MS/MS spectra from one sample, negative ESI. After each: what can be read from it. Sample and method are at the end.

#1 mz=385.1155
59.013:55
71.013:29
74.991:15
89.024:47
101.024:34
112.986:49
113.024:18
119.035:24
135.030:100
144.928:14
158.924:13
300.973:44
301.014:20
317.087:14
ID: Formula: undetermined. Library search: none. RT = 291 s Energy setting: 40.

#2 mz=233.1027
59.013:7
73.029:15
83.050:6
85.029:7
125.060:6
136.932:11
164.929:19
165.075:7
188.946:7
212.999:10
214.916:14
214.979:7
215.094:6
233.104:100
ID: Formula: undetermined. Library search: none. RT = 290 s Energy setting: 40.

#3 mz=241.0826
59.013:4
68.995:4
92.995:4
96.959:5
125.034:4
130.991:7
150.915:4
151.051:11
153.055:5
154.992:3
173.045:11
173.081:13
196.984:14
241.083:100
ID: Formula: undetermined. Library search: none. RT = 289 s Energy setting: 40.

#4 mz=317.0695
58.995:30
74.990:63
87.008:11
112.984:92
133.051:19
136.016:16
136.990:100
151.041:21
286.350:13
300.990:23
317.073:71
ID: Ion formula probably C13H15O9-. The selected precursor is its M+2 isotope peak. RT = 289 s Energy setting: 40.

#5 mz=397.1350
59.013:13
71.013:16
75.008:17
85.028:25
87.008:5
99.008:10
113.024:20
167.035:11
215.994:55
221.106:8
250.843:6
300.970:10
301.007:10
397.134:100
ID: Ion formula probably C15H25O12-. RT = 290 s Energy setting: 40.

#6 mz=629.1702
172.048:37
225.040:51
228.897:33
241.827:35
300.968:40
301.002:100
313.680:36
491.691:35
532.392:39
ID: Ion formula probably C25H34NaO17-. This ion alone may not settle the call. RT = 291 s Energy setting: 40.

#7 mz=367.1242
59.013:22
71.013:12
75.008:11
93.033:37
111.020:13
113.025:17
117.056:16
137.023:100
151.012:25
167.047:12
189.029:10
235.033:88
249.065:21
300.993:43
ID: Formula: undetermined. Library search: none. The spectrum may be mixed. RT = 290 s Energy setting: 40.

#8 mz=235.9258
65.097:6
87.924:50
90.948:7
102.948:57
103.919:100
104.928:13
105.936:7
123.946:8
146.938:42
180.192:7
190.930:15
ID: Likely inorganic or metal-containing ion. RT = 288 s Energy setting: 40.

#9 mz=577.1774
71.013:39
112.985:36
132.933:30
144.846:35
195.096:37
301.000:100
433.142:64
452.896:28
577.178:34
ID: Ion formula probably C24H33O16-. This ion alone may not settle the call. Much of the strong signal is not assigned to this ion. RT = 291 s Energy setting: 40.

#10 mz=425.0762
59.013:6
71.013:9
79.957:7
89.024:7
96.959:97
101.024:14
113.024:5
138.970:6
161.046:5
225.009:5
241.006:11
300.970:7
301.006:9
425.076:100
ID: Formula: undetermined. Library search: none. RT = 290 s Energy setting: 40.

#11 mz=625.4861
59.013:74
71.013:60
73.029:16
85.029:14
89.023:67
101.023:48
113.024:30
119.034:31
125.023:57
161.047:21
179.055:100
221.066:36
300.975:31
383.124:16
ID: Formula: undetermined. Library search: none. The spectrum may be mixed. RT = 290 s Energy setting: 40.

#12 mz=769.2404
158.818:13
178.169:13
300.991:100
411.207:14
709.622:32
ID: Ion formula probably C31H45O22-. This ion alone may not settle the call. RT = 290 s Energy setting: 40.

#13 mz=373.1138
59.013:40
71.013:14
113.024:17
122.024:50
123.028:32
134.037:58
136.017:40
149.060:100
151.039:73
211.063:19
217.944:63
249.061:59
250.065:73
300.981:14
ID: Ion formula probably C16H21O10-. A better scan would help confirm this. The spectrum may be mixed. RT = 289 s Energy setting: 40.

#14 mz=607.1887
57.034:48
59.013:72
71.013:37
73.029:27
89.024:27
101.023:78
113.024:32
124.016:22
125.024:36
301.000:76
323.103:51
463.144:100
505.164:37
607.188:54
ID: Ranked ion formulas (unconfirmed): C26H31N4O13-, score 0.19. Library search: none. RT = 291 s Energy setting: 40.

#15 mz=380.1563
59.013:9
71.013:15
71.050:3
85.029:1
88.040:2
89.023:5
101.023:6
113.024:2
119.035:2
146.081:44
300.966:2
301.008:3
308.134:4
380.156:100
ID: Formula: undetermined. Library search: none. RT = 291 s Energy setting: 40.

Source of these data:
Organism or sample type: Triticum aestivum
MS platform: Thermo Q Exactive HF-X Orbitrap
Method: negative polarity, C18
Extract: 80% methanol
Material: grain
Strain: Zhengmai 7698
Sample metadata: cultivar: ZM7698; sample source: wheat grains
Dataset: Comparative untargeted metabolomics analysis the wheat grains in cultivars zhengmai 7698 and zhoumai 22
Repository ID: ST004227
